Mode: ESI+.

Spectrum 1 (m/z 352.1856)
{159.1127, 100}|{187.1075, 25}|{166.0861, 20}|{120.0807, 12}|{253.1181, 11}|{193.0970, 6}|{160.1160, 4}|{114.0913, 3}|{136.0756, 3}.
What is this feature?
[M+H]+ of C17H25N3O5; a weak lead is Val-Ser-Phe, CC(C)C(N)C(=O)NC(CO)C(=O)NC(Cc1ccccc1)C(=O)O or something close to it. Likely class: Polypeptides. Observed at 135 s.
Peak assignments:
- 253.1181 = C12H17N2O4+ (loss of C5H9NO)
- 193.0970 = C10H13N2O2+ (loss of C7H13NO3)
- 187.1075 = C8H15N2O3+ (loss of C9H11NO2)
- 166.0861 = C9H12NO2+ (loss of C8H14N2O3)
- 159.1127 = C7H15N2O2+ (loss of C10H11NO3)
- 120.0807 = C8H10N+
Ranked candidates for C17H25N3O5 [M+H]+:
- 0.61 Val-Ser-Phe, CC(C)C(N)C(=O)NC(CO)C(=O)NC(Cc1ccccc1)C(=O)O
- 0.03 Ser-Val-Phe, CC(C)C(NC(=O)C(N)CO)C(=O)NC(Cc1ccccc1)C(=O)O
- 0.36 not listed

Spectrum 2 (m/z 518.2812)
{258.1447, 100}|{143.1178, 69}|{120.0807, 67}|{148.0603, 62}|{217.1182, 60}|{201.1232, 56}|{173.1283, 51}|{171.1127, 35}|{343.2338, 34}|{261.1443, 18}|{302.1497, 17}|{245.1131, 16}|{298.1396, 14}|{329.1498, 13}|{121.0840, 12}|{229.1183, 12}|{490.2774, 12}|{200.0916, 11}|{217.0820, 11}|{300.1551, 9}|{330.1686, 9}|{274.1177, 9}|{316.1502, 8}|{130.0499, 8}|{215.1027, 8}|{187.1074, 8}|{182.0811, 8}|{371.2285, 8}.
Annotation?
Tentative composition C22H40N5O9+. Observed at 141 s.
Peak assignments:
- 343.2338 = C16H31N4O4+ (loss of C6H9NO5)
- 330.1686 = C19H24NO4+ (loss of C3H16N4O5)
- 316.1502 = C13H22N3O6+
- 300.1551 = C13H22N3O5+
- 298.1396 = C13H20N3O5+
- 274.1177 = C14H16N3O3+
- 261.1443 = C11H21N2O5+
- 258.1447 = C11H20N3O4+
- 245.1131 = C10H17N2O5+
- 229.1183 = C10H17N2O4+
- 217.1182 = C9H17N2O4+
- 217.0820 = C8H13N2O5+
- 215.1027 = C9H15N2O4+
- 201.1232 = C9H17N2O3+
- 200.0916 = C9H14NO4+
- 187.1074 = C8H15N2O3+
- 182.0811 = C9H12NO3+
- 173.1283 = C8H17N2O2+
- 171.1127 = C8H15N2O2+
- 148.0603 = C5H10NO4+
- 143.1178 = C7H15N2O+
- 130.0499 = C5H8NO3+
- 120.0807 = C8H10N+

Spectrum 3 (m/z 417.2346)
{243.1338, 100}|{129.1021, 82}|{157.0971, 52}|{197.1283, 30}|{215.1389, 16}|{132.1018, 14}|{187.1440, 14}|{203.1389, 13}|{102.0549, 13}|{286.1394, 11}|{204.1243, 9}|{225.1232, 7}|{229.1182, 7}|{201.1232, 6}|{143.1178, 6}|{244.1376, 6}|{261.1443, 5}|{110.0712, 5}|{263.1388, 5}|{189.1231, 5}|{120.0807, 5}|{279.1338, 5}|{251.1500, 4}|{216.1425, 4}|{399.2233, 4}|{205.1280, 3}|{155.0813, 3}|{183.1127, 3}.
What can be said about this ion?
Tentative composition C18H33N4O7+. Observed at 141 s.
Peak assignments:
- 286.1394 = C12H20N3O5+ (loss of C6H13NO2)
- 261.1443 = C11H21N2O5+ (loss of C7H12N2O2)
- 243.1338 = C11H19N2O4+ (loss of C7H14N2O3)
- 229.1182 = C10H17N2O4+ (loss of C8H16N2O3)
- 225.1232 = C11H17N2O3+ (loss of C7H16N2O4)
- 215.1389 = C10H19N2O3+
- 203.1389 = C9H19N2O3+
- 201.1232 = C9H17N2O3+
- 197.1283 = C10H17N2O2+
- 189.1231 = C8H17N2O3+
- 187.1440 = C9H19N2O2+
- 157.0971 = C7H13N2O2+
- 143.1178 = C7H15N2O+
- 132.1018 = C6H14NO2+
- 129.1021 = C6H13N2O+
- 120.0807 = C8H10N+
- 110.0712 = C5H8N3+
- 102.0549 = C4H8NO2+

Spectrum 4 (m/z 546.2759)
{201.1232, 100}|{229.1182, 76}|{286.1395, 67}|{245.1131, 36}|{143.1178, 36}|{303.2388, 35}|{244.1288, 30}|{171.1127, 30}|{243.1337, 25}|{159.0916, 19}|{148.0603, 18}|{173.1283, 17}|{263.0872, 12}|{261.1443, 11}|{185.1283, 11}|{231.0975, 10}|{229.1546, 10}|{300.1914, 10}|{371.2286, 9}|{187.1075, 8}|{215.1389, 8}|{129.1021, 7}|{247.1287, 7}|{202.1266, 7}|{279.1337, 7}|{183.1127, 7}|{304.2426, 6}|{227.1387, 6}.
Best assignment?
C23H40N5O10+; most likely C23H39N5O10 as [M+H]+. No structure assigned. A better scan would help confirm this. Observed at 142 s.
Peak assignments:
- 303.2388 = C14H31N4O3+
- 300.1914 = C14H26N3O4+
- 286.1395 = C12H20N3O5+
- 279.1337 = C14H19N2O4+
- 263.0872 = C9H15N2O7+
- 261.1443 = C11H21N2O5+
- 247.1287 = C10H19N2O5+
- 245.1131 = C10H17N2O5+
- 244.1288 = C10H18N3O4+
- 243.1337 = C11H19N2O4+
- 231.0975 = C9H15N2O5+
- 229.1546 = C11H21N2O3+
- 229.1182 = C10H17N2O4+
- 227.1387 = C11H19N2O3+
- 215.1389 = C10H19N2O3+
- 201.1232 = C9H17N2O3+
- 187.1075 = C8H15N2O3+
- 185.1283 = C9H17N2O2+
- 183.1127 = C9H15N2O2+
- 173.1283 = C8H17N2O2+
- 171.1127 = C8H15N2O2+
- 159.0916 = C10H11N2+
- 148.0603 = C5H10NO4+
- 143.1178 = C7H15N2O+
- 129.1021 = C6H13N2O+

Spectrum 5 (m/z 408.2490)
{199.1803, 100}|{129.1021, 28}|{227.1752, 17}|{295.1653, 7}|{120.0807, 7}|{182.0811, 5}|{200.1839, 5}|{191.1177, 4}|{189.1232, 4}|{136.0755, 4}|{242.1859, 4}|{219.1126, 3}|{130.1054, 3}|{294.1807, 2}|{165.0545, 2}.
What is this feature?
[M+H]+ of C21H33N3O5; a weak lead is Ile-Leu-Tyr, CCC(C)C(N)C(=O)NC(CC(C)C)C(=O)NC(Cc1ccc(O)cc1)C(=O)O or something close to it. Likely class: Polypeptides. Observed at 142 s.
Peak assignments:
- 295.1653 = C15H23N2O4+ (loss of C6H11NO)
- 227.1752 = C12H23N2O2+ (loss of C9H11NO3)
- 199.1803 = C11H23N2O+
- 191.1177 = C11H15N2O+
- 182.0811 = C9H12NO3+
- 129.1021 = C6H13N2O+
- 120.0807 = C8H10N+

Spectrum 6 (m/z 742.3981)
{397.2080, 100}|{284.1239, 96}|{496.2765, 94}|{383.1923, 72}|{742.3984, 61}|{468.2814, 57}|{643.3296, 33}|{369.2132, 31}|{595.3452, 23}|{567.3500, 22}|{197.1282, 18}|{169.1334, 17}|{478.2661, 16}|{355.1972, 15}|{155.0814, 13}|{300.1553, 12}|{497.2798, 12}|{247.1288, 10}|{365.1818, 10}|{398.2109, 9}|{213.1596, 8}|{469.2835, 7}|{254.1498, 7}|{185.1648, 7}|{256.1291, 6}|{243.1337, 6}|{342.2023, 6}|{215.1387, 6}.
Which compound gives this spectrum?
[M+H]+ of C33H55N7O12; a weak lead is CCC(C)C(NC(=O)C(CCC(=O)O)NC(=O)CNC(=O)C1CCCN1C(=O)C(N)C(C)C)C(=O)NC(C(=O)NC(CCC(=O)O)C(=O)O)C(C)C or something close to it. Observed at 143 s.
Peak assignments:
- 742.3984 = C33H56N7O12+ precursor
- 643.3296 = C28H47N6O11+ (loss of C5H9NO)
- 256.1291 = C11H18N3O4+
- 254.1498 = C12H20N3O3+
- 247.1288 = C10H19N2O5+
- 243.1337 = C11H19N2O4+
- 215.1387 = C10H19N2O3+
- 213.1596 = C11H21N2O2+
- 197.1282 = C10H17N2O2+
- 185.1648 = C10H21N2O+
- 169.1334 = C9H17N2O+
- 155.0814 = C7H11N2O2+
Ranked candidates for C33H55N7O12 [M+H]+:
- 0.53 CCC(C)C(NC(=O)C(CCC(=O)O)NC(=O)CNC(=O)C1CCCN1C(=O)C(N)C(C)C)C(=O)NC(C(=O)NC(CCC(=O)O)C(=O)O)C(C)C
- 0.03 CC(C)CC(NC(=O)C(CCC(=O)O)NC(=O)CNC(=O)C1CCCN1C(=O)C(N)C(C)C)C(=O)NC(C(=O)NC(CCC(=O)O)C(=O)O)C(C)C (in silico)
- 0.44 not listed

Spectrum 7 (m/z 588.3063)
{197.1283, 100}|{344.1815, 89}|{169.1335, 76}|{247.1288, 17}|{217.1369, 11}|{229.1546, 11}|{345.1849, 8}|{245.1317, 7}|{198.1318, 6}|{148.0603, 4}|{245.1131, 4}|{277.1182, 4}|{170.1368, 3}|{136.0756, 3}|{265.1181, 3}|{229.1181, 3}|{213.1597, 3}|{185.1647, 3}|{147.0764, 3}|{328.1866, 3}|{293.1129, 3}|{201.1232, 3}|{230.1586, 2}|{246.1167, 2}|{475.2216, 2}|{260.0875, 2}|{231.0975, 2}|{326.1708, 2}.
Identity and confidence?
C26H46N5O8S+; most likely C26H45N5O8S as [M+H]+. No structure assigned. Observed at 144 s.
Peak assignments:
- 344.1815 = C15H26N3O6+
- 247.1288 = C10H19N2O5+
- 229.1546 = C11H21N2O3+
- 217.1369 = C10H21N2OS+
- 197.1283 = C10H17N2O2+
- 169.1335 = C9H17N2O+
Ranked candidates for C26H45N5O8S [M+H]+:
- 0.11 CCC(C)C(NC(=O)C(N)CCSC)C(=O)N1CCCC1C(=O)NC(C(=O)NC(CCC(=O)O)C(=O)O)C(C)C (in silico)
- 0.89 not listed

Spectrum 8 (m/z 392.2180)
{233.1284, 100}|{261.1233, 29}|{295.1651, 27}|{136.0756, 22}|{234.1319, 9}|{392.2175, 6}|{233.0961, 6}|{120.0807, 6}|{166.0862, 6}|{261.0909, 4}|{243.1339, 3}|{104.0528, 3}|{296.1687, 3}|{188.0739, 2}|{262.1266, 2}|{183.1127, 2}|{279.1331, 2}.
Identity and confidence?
C20H30N3O5+; most likely C20H29N3O5 as [M+H]+. No structure assigned. Observed at 144 s.
Peak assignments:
- 392.2175 = C20H30N3O5+ precursor
- 295.1651 = C15H23N2O4+ (loss of C5H7NO)
- 261.1233 = C14H17N2O3+ (loss of C6H13NO2)
- 233.1284 = C13H17N2O2+ (loss of C7H13NO3)
- 233.0961 = C17H13O+ (loss of C3H17N3O4)
- 166.0862 = C9H12NO2+
- 136.0756 = C8H10NO+
- 120.0807 = C8H10N+
Ranked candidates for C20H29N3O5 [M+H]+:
- 0.08 Tyr-Pro-Ile, CCC(C)C(NC(=O)C1CCCN1C(=O)C(N)Cc1ccc(O)cc1)C(=O)O
- 0.05 Pro-Tyr-Ile, CCC(C)C(NC(=O)C(Cc1ccc(O)cc1)NC(=O)C1CCCN1)C(=O)O
- 0.87 not listed

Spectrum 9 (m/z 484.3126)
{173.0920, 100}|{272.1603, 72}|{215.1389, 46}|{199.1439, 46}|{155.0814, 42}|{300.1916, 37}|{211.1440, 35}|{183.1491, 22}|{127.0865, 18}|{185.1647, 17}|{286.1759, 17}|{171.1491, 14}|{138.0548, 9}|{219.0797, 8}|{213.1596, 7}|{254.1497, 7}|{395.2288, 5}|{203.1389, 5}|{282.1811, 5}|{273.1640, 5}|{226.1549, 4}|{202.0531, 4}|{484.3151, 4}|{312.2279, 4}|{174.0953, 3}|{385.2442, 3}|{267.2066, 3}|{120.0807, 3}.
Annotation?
C23H42N5O6+; most likely C23H41N5O6 as [M+H]+. No structure assigned. A better scan would help confirm this. Observed at 145 s.
Peak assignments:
- 484.3151 = C23H42N5O6+ precursor
- 395.2288 = C19H31N4O5+ (loss of C4H11NO)
- 300.1916 = C14H26N3O4+ (loss of C9H16N2O2)
- 286.1759 = C13H24N3O4+ (loss of C10H18N2O2)
- 282.1811 = C14H24N3O3+
- 272.1603 = C12H22N3O4+
- 254.1497 = C12H20N3O3+
- 226.1549 = C11H20N3O2+
- 219.0797 = C16H11O+
- 215.1389 = C10H19N2O3+
- 213.1596 = C11H21N2O2+
- 211.1440 = C11H19N2O2+
- 203.1389 = C9H19N2O3+
- 199.1439 = C10H19N2O2+
- 185.1647 = C10H21N2O+
- 183.1491 = C10H19N2O+
- 173.0920 = C7H13N2O3+
- 171.1491 = C9H19N2O+
- 155.0814 = C7H11N2O2+
- 138.0548 = C7H8NO2+
- 127.0865 = C6H11N2O+

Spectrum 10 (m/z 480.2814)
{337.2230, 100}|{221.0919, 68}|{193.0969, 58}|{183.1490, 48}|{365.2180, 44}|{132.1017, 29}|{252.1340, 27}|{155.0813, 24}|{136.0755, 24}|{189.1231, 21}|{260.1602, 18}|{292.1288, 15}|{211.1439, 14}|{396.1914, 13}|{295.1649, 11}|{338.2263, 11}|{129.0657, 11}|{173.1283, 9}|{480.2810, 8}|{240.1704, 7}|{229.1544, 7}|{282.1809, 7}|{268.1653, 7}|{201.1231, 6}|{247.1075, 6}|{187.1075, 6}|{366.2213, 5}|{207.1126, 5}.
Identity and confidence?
Tentative composition C23H38N5O6+. Observed at 145 s.
Peak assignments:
- 480.2810 = C23H38N5O6+ precursor
- 365.2180 = C18H29N4O4+ (loss of C5H9NO2)
- 337.2230 = C17H29N4O3+ (loss of C6H9NO3)
- 295.1649 = C15H23N2O4+ (loss of C8H15N3O2)
- 292.1288 = C14H18N3O4+ (loss of C9H20N2O2)
- 282.1809 = C14H24N3O3+ (loss of C9H14N2O3)
- 268.1653 = C13H22N3O3+
- 260.1602 = C11H22N3O4+
- 252.1340 = C12H18N3O3+
- 247.1075 = C13H15N2O3+
- 240.1704 = C12H22N3O2+
- 229.1544 = C11H21N2O3+
- 221.0919 = C11H13N2O3+
- 211.1439 = C11H19N2O2+
- 207.1126 = C11H15N2O2+
- 201.1231 = C9H17N2O3+
- 193.0969 = C10H13N2O2+
- 189.1231 = C8H17N2O3+
- 187.1075 = C8H15N2O3+
- 183.1490 = C10H19N2O+
- 173.1283 = C8H17N2O2+
- 155.0813 = C7H11N2O2+
- 136.0755 = C8H10NO+
- 132.1017 = C6H14NO2+
- 129.0657 = C5H9N2O2+

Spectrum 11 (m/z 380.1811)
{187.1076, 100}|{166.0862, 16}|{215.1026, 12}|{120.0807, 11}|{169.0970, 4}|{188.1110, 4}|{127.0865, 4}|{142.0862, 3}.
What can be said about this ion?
[M+H]+ of C18H25N3O6; probably Asp-Val-Phe, CC(C)C(NC(=O)C(N)CC(=O)O)C(=O)NC(Cc1ccccc1)C(=O)O or a near isomer. Likely class: Polypeptides. Observed at 146 s.
Peak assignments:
- 215.1026 = C9H15N2O4+ (loss of C9H11NO2)
- 187.1076 = C8H15N2O3+ (loss of C10H11NO3)
- 169.0970 = C8H13N2O2+
- 166.0862 = C9H12NO2+
- 120.0807 = C8H10N+
Ranked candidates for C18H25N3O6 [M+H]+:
- 0.71 Asp-Val-Phe, CC(C)C(NC(=O)C(N)CC(=O)O)C(=O)NC(Cc1ccccc1)C(=O)O
- 0.29 not listed

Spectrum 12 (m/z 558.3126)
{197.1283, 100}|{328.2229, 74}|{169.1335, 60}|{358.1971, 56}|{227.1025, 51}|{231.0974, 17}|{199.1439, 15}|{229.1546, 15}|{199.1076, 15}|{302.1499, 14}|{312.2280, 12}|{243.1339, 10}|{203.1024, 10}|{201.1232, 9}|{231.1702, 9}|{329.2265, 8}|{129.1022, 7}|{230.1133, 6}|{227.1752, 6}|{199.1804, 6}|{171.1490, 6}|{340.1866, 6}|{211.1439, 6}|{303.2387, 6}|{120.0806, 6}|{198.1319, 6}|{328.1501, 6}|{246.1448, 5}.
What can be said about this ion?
Tentative composition C25H44N5O9+. Observed at 148 s.
Peak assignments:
- 358.1971 = C16H28N3O6+
- 340.1866 = C16H26N3O5+
- 328.2229 = C16H30N3O4+
- 328.1501 = C14H22N3O6+
- 312.2280 = C16H30N3O3+
- 303.2387 = C14H31N4O3+
- 302.1499 = C16H20N3O3+
- 246.1448 = C10H20N3O4+
- 243.1339 = C11H19N2O4+
- 231.1702 = C11H23N2O3+
- 231.0974 = C9H15N2O5+
- 230.1133 = C9H16N3O4+
- 229.1546 = C11H21N2O3+
- 227.1752 = C12H23N2O2+
- 227.1025 = C10H15N2O4+
- 211.1439 = C11H19N2O2+
- 203.1024 = C8H15N2O4+
- 201.1232 = C9H17N2O3+
- 199.1804 = C11H23N2O+
- 199.1439 = C10H19N2O2+
- 199.1076 = C9H15N2O3+
- 197.1283 = C10H17N2O2+
- 171.1490 = C9H19N2O+
- 169.1335 = C9H17N2O+
- 129.1022 = C6H13N2O+
- 120.0806 = C8H10N+

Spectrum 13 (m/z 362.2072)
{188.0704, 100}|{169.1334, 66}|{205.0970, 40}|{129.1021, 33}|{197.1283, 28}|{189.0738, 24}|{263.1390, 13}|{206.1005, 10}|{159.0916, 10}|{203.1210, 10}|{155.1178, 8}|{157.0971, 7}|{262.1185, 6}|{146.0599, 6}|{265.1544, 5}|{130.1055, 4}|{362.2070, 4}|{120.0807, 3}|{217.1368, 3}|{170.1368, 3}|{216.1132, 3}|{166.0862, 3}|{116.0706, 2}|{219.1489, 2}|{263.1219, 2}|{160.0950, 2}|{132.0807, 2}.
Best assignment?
[M+H]+ of C19H27N3O4; a weak lead is Pro-Val-Phe, CC(C)C(NC(=O)C1CCCN1)C(=O)NC(Cc1ccccc1)C(=O)O or something close to it. Observed at 148 s.
Peak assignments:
- 362.2070 = C19H28N3O4+ precursor
- 265.1544 = C14H21N2O3+ (loss of C5H7NO)
- 263.1390 = C14H19N2O3+ (loss of C5H9NO)
- 262.1185 = C13H16N3O3+ (loss of C6H12O)
- 205.0970 = C11H13N2O2+ (loss of C8H15NO2)
- 197.1283 = C10H17N2O2+ (loss of C9H11NO2)
- 188.0704 = C11H10NO2+ (loss of C8H18N2O2)
- 169.1334 = C9H17N2O+ (loss of C10H11NO3)
- 159.0916 = C10H11N2+
- 157.0971 = C7H13N2O2+
- 155.1178 = C8H15N2O+
- 146.0599 = C9H8NO+
- 129.1021 = C6H13N2O+
Ranked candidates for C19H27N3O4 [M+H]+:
- 0.40 Pro-Val-Phe, CC(C)C(NC(=O)C1CCCN1)C(=O)NC(Cc1ccccc1)C(=O)O
- 0.60 not listed

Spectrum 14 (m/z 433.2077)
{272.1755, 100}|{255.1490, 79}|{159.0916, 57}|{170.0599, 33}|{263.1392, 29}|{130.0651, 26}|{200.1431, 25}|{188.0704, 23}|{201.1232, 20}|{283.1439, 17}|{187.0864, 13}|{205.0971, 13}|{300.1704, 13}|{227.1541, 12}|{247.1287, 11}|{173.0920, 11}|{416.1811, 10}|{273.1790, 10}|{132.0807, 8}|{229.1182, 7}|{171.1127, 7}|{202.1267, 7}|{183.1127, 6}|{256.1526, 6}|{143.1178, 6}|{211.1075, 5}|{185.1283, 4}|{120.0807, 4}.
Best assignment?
[M+H]+ of C21H28N4O6; a weak lead is CCC(C)C(NC(=O)C(N)Cc1c[nH]c2ccccc12)C(=O)NC(CC(=O)O)C(=O)O or something close to it. Likely class: Polypeptides. Observed at 151 s.
Peak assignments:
- 416.1811 = C21H26N3O6+ (loss of NH3)
- 300.1704 = C17H22N3O2+ (loss of C4H7NO4)
- 283.1439 = C17H19N2O2+ (loss of C4H10N2O4)
- 272.1755 = C16H22N3O+ (loss of C5H7NO5)
- 263.1392 = C14H19N2O3+ (loss of C7H10N2O3)
- 255.1490 = C16H19N2O+ (loss of C5H10N2O5)
- 247.1287 = C10H19N2O5+ (loss of C11H10N2O)
- 229.1182 = C10H17N2O4+
- 227.1541 = C15H19N2+
- 211.1075 = C10H15N2O3+
- 205.0971 = C11H13N2O2+
- 201.1232 = C9H17N2O3+
- 200.1431 = C14H18N+
- 188.0704 = C11H10NO2+
- 187.0864 = C11H11N2O+
- 185.1283 = C9H17N2O2+
- 183.1127 = C9H15N2O2+
- 173.0920 = C7H13N2O3+
- 171.1127 = C8H15N2O2+
- 170.0599 = C11H8NO+
- 159.0916 = C10H11N2+
- 143.1178 = C7H15N2O+
- 132.0807 = C9H10N+
- 130.0651 = C9H8N+

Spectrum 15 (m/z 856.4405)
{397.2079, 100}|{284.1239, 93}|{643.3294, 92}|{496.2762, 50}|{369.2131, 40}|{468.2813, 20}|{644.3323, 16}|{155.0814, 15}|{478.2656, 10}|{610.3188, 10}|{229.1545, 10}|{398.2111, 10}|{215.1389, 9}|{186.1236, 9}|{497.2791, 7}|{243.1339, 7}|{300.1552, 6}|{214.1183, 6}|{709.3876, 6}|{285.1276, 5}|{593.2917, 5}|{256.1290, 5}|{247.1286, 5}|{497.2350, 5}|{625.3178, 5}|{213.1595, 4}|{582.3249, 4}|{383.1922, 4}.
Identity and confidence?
C37H62N9O14+; most likely C37H61N9O14 as [M+H]+. No structure assigned. Likely class: Carboxylic acids and derivatives. Observed at 151 s.
Peak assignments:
- 256.1290 = C11H18N3O4+
- 247.1286 = C10H19N2O5+
- 243.1339 = C11H19N2O4+
- 229.1545 = C11H21N2O3+
- 215.1389 = C10H19N2O3+
- 214.1183 = C9H16N3O3+
- 213.1595 = C11H21N2O2+
- 186.1236 = C8H16N3O2+
- 155.0814 = C7H11N2O2+
Ranked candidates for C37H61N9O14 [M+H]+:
- 0.07 CCC(C)C(NC(=O)C(CCC(=O)O)NC(=O)CNC(=O)C1CCCN1C(=O)C(NC(=O)C(N)CC(N)=O)C(C)C)C(=O)NC(C(=O)NC(CCC(=O)O)C(=O)O)C(C)C (in silico)
- 0.04 CC(C)CC(NC(=O)C(CCC(=O)O)NC(=O)CNC(=O)C1CCCN1C(=O)C(NC(=O)C(N)CC(N)=O)C(C)C)C(=O)NC(C(=O)NC(CCC(=O)O)C(=O)O)C(C)C (in silico)
- 0.89 not listed

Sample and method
Species: Streptomyces sp.
Acquired on: Q Exactive
Study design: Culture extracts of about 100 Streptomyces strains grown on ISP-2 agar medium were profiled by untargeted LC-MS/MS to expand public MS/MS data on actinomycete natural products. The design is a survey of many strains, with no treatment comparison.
This injection: time: 14 days; extract: methanol; medium: ISP-2 agar; material: culture extract; method: C18 reversed phase, positive mode DDA, Q Exactive
Project: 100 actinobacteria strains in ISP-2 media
Tags: Streptomyces, Natural Products, Actinobacteria
